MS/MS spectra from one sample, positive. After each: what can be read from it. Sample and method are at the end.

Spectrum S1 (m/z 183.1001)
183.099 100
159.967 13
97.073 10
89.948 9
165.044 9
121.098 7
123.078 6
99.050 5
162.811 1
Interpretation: Best ion formula, uncertain: C6H11N6O+. This scan alone may not settle the call. Eluted at 1.1 min.

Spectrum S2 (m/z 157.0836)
157.087 100 C8H13O3+ precursor
97.066 13 C6H9O+
111.082 9 C7H11O+
139.073 7
Interpretation: Best ion formula, uncertain: C8H13O3+. This scan alone may not settle the call. Eluted at 1.1 min.
Ranked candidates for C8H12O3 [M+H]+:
  methyl 2-(3-formylcyclobutyl)acetate, COC(=O)CC1CC(C=O)C1: 0.07
  4-ethyl-3,3a,4,6a-tetrahydro-2H-furo[2,3-c]furan-6-one, CCC1OC(=O)C2OCCC12: 0.04
  2-butyl-1,3-dioxole-2-carbaldehyde, CCCCC1(C=O)OC=CO1: 0.03
  none of these: 0.86

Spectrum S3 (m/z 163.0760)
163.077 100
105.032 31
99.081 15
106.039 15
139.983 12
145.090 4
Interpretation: Best ion formula, uncertain: C10H11O2+. Eluted at 0.9 min.

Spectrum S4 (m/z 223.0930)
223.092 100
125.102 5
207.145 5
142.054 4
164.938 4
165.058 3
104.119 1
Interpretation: Best ion formula, uncertain: C10H16NaO4+. This scan alone may not settle the call. Eluted at 1.8 min.

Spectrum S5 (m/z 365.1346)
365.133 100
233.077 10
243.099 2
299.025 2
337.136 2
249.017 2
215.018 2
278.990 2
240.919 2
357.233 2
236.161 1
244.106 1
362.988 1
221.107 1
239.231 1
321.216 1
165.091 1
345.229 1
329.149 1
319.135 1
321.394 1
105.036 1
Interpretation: Best ion formula, uncertain: C20H22NaO5+. This ion alone may not settle the call. Eluted at 0.8 min.

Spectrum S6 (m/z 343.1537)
163.074 100 C10H11O2+
183.099 48
164.080 33
105.035 18 C7H5O+
181.083 13
183.065 13 C9H11O4+
184.102 11
149.130 8
163.023 8
209.063 7
184.081 7
224.121 7
341.060 7
185.112 6
192.028 6
197.041 6
341.116 4
212.005 4
312.055 3
105.020 3
285.068 2
Interpretation: Tentatively Di(propylene glycol) dibenzoate, CC(COCC(C)OC(=O)c1ccccc1)OC(=O)c1ccccc1 or a related isomer (C20H22O5, [M+H]+). Eluted at 1.5 min.
Ranked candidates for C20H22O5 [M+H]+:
  Di(propylene glycol) dibenzoate, CC(COCC(C)OC(=O)c1ccccc1)OC(=O)c1ccccc1: 0.30
  2-(2-benzoyloxypropoxy)propyl benzoate, CC(COC(=O)c1ccccc1)OCC(C)OC(=O)c1ccccc1: 0.20
  3-(3-benzoyloxypropoxy)propyl benzoate, O=C(OCCCOCCCOC(=O)c1ccccc1)c1ccccc1: 0.10
  3-(2-benzoyloxypropoxy)propyl benzoate, CC(COCCCOC(=O)c1ccccc1)OC(=O)c1ccccc1: 0.04
  none of these: 0.36

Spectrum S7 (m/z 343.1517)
163.074 100 C10H11O2+
105.034 36 C7H5O+
157.082 12
164.082 11
164.069 8
225.062 6
341.259 6
221.084 5
249.069 5
258.009 5
289.095 4
209.067 4
229.032 4
327.219 4
331.187 4
306.969 4
254.059 3
325.031 3
149.058 2
326.003 2
339.214 2
239.002 2
Interpretation: [M+H]+ of C20H22O5; probably Di(propylene glycol) dibenzoate, CC(COCC(C)OC(=O)c1ccccc1)OC(=O)c1ccccc1 or a near isomer. Class: Benzene and substituted derivatives. This scan alone may not settle the call. Eluted at 0.9 min.
Ranked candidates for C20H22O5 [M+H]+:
  Di(propylene glycol) dibenzoate, CC(COCC(C)OC(=O)c1ccccc1)OC(=O)c1ccccc1: 0.39
  2-(2-benzoyloxypropoxy)propyl benzoate, CC(COC(=O)c1ccccc1)OCC(C)OC(=O)c1ccccc1: 0.09
  3-(3-benzoyloxypropoxy)propyl benzoate, O=C(OCCCOCCCOC(=O)c1ccccc1)c1ccccc1: 0.08
  2-(1-benzoyloxypropan-2-yloxy)propyl benzoate, CC(COC(=O)c1ccccc1)OC(C)COC(=O)c1ccccc1: 0.07
  none of these: 0.37

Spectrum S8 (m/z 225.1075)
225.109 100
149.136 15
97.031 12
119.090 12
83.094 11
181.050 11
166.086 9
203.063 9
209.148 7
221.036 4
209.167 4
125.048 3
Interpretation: Best ion formula, uncertain: C10H18NaO4+. This scan alone may not settle the call. Eluted at 1.7 min.

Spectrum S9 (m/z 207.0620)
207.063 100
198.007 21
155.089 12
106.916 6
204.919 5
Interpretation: Best ion formula, uncertain: C11H11O4+. This scan alone may not settle the call. Eluted at 1.2 min.

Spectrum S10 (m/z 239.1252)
163.074 100 C10H11O2+
221.020 24
118.100 21
105.024 20
111.034 19
233.032 18
217.032 14
239.126 12 C13H19O4+ precursor
171.006 12
223.056 9
217.009 9
197.004 8
219.053 5
Interpretation: Likely formula C13H18O4 ([M+H]+, ion C13H19O4+). This scan alone may not settle the call. Eluted at 0.9 min.
Ranked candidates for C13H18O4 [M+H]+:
  1-(2-hydroxypropoxy)propan-2-yl benzoate, CC(O)COCC(C)OC(=O)c1ccccc1: 0.30
  3-(3-hydroxypropoxy)propyl benzoate, O=C(OCCCOCCCO)c1ccccc1: 0.11
  2-(2-hydroxypropoxy)propyl benzoate, CC(O)COC(C)COC(=O)c1ccccc1: 0.05
  1-(1-hydroxypropan-2-yloxy)propan-2-yl benzoate, CC(CO)OCC(C)OC(=O)c1ccccc1: 0.05
  2-(1-hydroxypropan-2-yloxy)propyl benzoate, CC(CO)OC(C)COC(=O)c1ccccc1: 0.03
  none of these: 0.46

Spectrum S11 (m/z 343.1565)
163.076 100 C10H11O2+
105.038 17
164.068 13
159.080 5 C11H11O+
157.079 5
326.034 4
157.094 3
164.017 3
207.129 3
237.049 3
307.118 3
341.133 3
207.090 3
211.096 2
104.993 2
219.020 2
333.186 2
279.070 2
163.157 1
166.896 1
Interpretation: [M+H]+ of C20H22O5; best candidate, uncertain: Di(propylene glycol) dibenzoate, CC(COCC(C)OC(=O)c1ccccc1)OC(=O)c1ccccc1. Class: Benzene and substituted derivatives. This scan alone may not settle the call. Eluted at 0.9 min.
Ranked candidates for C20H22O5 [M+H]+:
  Di(propylene glycol) dibenzoate, CC(COCC(C)OC(=O)c1ccccc1)OC(=O)c1ccccc1: 0.56
  2-(2-benzoyloxypropoxy)propyl benzoate, CC(COC(=O)c1ccccc1)OCC(C)OC(=O)c1ccccc1: 0.10
  3-(3-benzoyloxypropoxy)propyl benzoate, O=C(OCCCOCCCOC(=O)c1ccccc1)c1ccccc1: 0.09
  2-(1-benzoyloxypropan-2-yloxy)propyl benzoate, CC(COC(=O)c1ccccc1)OC(C)COC(=O)c1ccccc1: 0.08
  none of these: 0.17

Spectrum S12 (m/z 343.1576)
163.077 100 C10H11O2+
183.077 24
183.103 24 C10H15O3+
105.034 17 C7H5O+
181.065 11 C13H9O+
164.081 10
182.066 8
326.019 7
184.090 7
185.009 6
145.898 6
162.988 6
181.084 6 C10H13O3+
91.058 6
257.121 5
299.182 5
331.180 4
183.781 3
163.117 3
Interpretation: [M+H]+ of C20H22O5; best candidate, uncertain: Di(propylene glycol) dibenzoate, CC(COCC(C)OC(=O)c1ccccc1)OC(=O)c1ccccc1. Class: Benzene and substituted derivatives. Eluted at 1.5 min.
Ranked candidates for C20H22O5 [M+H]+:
  Di(propylene glycol) dibenzoate, CC(COCC(C)OC(=O)c1ccccc1)OC(=O)c1ccccc1: 0.54
  2-(2-benzoyloxypropoxy)propyl benzoate, CC(COC(=O)c1ccccc1)OCC(C)OC(=O)c1ccccc1: 0.20
  3-(3-benzoyloxypropoxy)propyl benzoate, O=C(OCCCOCCCOC(=O)c1ccccc1)c1ccccc1: 0.06
  2-(1-benzoyloxypropan-2-yloxy)propyl benzoate, CC(COC(=O)c1ccccc1)OC(C)COC(=O)c1ccccc1: 0.06
  none of these: 0.14

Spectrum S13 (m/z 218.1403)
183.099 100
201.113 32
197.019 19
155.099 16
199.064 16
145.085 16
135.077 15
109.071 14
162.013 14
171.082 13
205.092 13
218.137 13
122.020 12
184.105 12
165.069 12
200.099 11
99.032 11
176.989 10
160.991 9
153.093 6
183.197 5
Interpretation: Best ion formula, uncertain: C10H20NO4+. This scan alone may not settle the call. Much of the strong signal is not assigned to this ion. Eluted at 1.9 min.

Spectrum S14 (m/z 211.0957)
149.061 100 C9H9O2+
105.036 28
211.095 15 C11H15O4+ precursor
135.048 14
106.037 12
150.070 11
179.067 11
193.114 11
196.119 10
125.064 8
186.980 8
135.069 3
Interpretation: Likely 2-(2-Hydroxyethoxy)ethyl benzoate, O=C(OCCOCCO)c1ccccc1 (C11H14O4, [M+H]+). This scan alone may not settle the call. Eluted at 1.4 min.
Ranked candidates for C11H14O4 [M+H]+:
  2-(2-Hydroxyethoxy)ethyl benzoate, O=C(OCCOCCO)c1ccccc1: 0.77
  none of these: 0.23

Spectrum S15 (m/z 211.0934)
149.061 100 C9H9O2+
105.031 40
211.094 31
150.065 13
163.072 8
106.037 7
153.951 7
113.073 6
182.095 6
150.046 5
209.076 5
193.068 4
187.024 3
174.992 2
Interpretation: [M+H]+ of C11H14O4; best candidate, uncertain: 2-(2-Hydroxyethoxy)ethyl benzoate, O=C(OCCOCCO)c1ccccc1. This scan alone may not settle the call. Eluted at 1.3 min.
Ranked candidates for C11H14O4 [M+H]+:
  2-(2-Hydroxyethoxy)ethyl benzoate, O=C(OCCOCCO)c1ccccc1: 0.69
  none of these: 0.31

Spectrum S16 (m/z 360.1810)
163.075 100 C10H11O2+
105.035 36 C7H5O+
164.078 27
193.084 9 C11H13O3+
343.148 8
302.975 7
358.132 6
179.041 6
307.155 6 C17H23O5+
264.082 6
234.074 5 C12H12NO4+
164.046 5
317.174 5 C19H25O4+
203.023 5
181.077 5
239.058 4
249.119 4
295.085 4
339.156 4
199.058 4
163.019 3
164.934 3
Interpretation: [M+NH4]+ of C20H22O5; best candidate, uncertain: Di(propylene glycol) dibenzoate, CC(COCC(C)OC(=O)c1ccccc1)OC(=O)c1ccccc1. Eluted at 1.8 min.
Ranked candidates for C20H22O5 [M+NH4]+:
  Di(propylene glycol) dibenzoate, CC(COCC(C)OC(=O)c1ccccc1)OC(=O)c1ccccc1: 0.59
  2-(2-benzoyloxypropoxy)propyl benzoate, CC(COC(=O)c1ccccc1)OCC(C)OC(=O)c1ccccc1: 0.14
  2-(1-benzoyloxypropan-2-yloxy)propyl benzoate, CC(COC(=O)c1ccccc1)OC(C)COC(=O)c1ccccc1: 0.06
  3-(3-benzoyloxypropoxy)propyl benzoate, O=C(OCCCOCCCOC(=O)c1ccccc1)c1ccccc1: 0.04
  none of these: 0.17

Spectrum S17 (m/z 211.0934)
149.058 100 C9H9O2+
105.033 50 C7H5O+
150.061 15
106.040 9
95.085 8 C7H11+
127.013 8
164.907 8
177.037 8
143.991 7
160.978 7
162.011 6
165.128 6
152.178 4
Interpretation: Likely formula C11H14O4 ([M+H]+, ion C11H15O4+). This scan alone may not settle the call. Eluted at 0.8 min.
Ranked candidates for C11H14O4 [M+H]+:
  2-(2-Hydroxyethoxy)ethyl benzoate, O=C(OCCOCCO)c1ccccc1: 0.40
  2-(1-hydroxyethoxy)ethyl benzoate, CC(O)OCCOC(=O)c1ccccc1: 0.03
  none of these: 0.57

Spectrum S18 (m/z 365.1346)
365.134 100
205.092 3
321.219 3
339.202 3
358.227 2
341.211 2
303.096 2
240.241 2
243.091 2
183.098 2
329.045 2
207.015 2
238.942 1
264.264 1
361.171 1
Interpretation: Best ion formula, uncertain: C20H22NaO5+. This ion alone may not settle the call. Eluted at 1.4 min.

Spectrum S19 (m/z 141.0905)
141.091 100 C8H13O2+ precursor
97.064 29 C6H9O+
123.089 22
113.095 15 C7H13O+
112.061 11
124.088 8
116.967 6
Interpretation: Best ion formula, uncertain: C8H13O2+. Eluted at 1.6 min.

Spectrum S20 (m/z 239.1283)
163.074 100 C10H11O2+
163.041 15
105.041 13
209.070 9
Interpretation: Likely formula C13H18O4 ([M+H]+, ion C13H19O4+). Class: Benzene and substituted derivatives. This scan alone may not settle the call. Eluted at 1.6 min.
Ranked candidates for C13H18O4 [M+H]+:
  1-(2-hydroxypropoxy)propan-2-yl benzoate, CC(O)COCC(C)OC(=O)c1ccccc1: 0.30
  3-(3-hydroxypropoxy)propyl benzoate, O=C(OCCCOCCCO)c1ccccc1: 0.11
  2-(2-hydroxypropoxy)propyl benzoate, CC(O)COC(C)COC(=O)c1ccccc1: 0.05
  1-(1-hydroxypropan-2-yloxy)propan-2-yl benzoate, CC(CO)OCC(C)OC(=O)c1ccccc1: 0.05
  2-(1-hydroxypropan-2-yloxy)propyl benzoate, CC(CO)OC(C)COC(=O)c1ccccc1: 0.03
  none of these: 0.46

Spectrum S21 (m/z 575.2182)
337.103 100 C18H18NaO5+
365.130 88
261.108 27 C13H18NaO4+
338.097 20
366.150 15
338.116 13
233.078 12
250.997 11
416.119 8
366.084 8
247.056 8
339.081 8 C17H16NaO6+
236.118 7
425.992 7
573.114 7
262.107 6
311.117 5
367.242 5
435.090 4
407.053 3
375.185 3
233.807 3
Interpretation: Likely formula C31H36O9 ([M+Na]+, ion C31H36NaO9+). Eluted at 1.2 min.

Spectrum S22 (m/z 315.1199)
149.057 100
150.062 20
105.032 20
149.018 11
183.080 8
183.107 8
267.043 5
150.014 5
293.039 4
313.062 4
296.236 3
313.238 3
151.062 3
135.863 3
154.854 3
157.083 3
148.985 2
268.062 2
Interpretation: Best ion formula, uncertain: C18H19O5+. This scan alone may not settle the call. Much of the strong signal is not assigned to this ion. Eluted at 1.4 min.

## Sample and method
Source given for the study: environmental samples
Instrument: maXis
Study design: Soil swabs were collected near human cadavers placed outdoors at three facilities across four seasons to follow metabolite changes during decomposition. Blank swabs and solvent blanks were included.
Material: soil swab near human cadaver
Treatment: cadaver decomposition
Setting: temperate forest facility
Method: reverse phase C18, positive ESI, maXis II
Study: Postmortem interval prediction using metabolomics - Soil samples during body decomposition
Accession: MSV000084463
